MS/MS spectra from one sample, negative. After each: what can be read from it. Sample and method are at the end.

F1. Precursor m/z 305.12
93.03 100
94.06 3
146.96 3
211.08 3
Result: Ion C20H17O3-, likely [M-H]- of C20H18O3; structure open.

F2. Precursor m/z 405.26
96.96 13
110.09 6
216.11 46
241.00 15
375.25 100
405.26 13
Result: Ion formula probably C24H37O5-.
Chance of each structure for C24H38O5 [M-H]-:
  CC(C)C(=O)OCC1CC23CCC4C(CO)(C(=O)O)CCCC4(C)C2CCC1C3: 0.14
  none of these: 0.86

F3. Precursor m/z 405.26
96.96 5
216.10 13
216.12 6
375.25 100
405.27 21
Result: Ion formula probably C24H37O5-.

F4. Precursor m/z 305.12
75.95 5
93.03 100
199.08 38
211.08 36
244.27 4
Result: Ion formula probably C20H17O3-. A better scan would help confirm this.

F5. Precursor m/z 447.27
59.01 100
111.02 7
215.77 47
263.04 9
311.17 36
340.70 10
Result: Ion formula probably C26H39O6-.

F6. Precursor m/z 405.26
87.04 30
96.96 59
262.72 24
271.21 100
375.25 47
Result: Ion C24H37O5-, likely [M-H]- of C24H38O5; structure open.
Chance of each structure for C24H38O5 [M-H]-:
  CC(C)C(=O)OCC1CC23CCC4C(CO)(C(=O)O)CCCC4(C)C2CCC1C3: 0.48
  none of these: 0.52

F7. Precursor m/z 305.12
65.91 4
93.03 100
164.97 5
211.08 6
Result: Ion formula probably C20H17O3-.

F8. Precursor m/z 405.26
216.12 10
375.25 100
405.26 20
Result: Ion formula probably C24H37O5-.

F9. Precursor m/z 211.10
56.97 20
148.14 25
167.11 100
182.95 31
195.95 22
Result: Ion formula probably C11H15O4-.

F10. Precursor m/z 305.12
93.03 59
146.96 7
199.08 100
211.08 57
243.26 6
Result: Ion formula probably C20H17O3-. A better scan would help confirm this.

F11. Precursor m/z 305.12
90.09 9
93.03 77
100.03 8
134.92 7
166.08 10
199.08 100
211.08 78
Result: The ion is C20H17O3-.

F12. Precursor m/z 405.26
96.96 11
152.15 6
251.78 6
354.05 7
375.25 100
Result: Ion formula probably C24H37O5-.

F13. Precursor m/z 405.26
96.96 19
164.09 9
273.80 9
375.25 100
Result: Ion formula probably C24H37O5-.

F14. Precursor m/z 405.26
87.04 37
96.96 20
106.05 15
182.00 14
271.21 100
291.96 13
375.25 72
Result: Ion C24H37O5-, likely [M-H]- of C24H38O5; structure open.
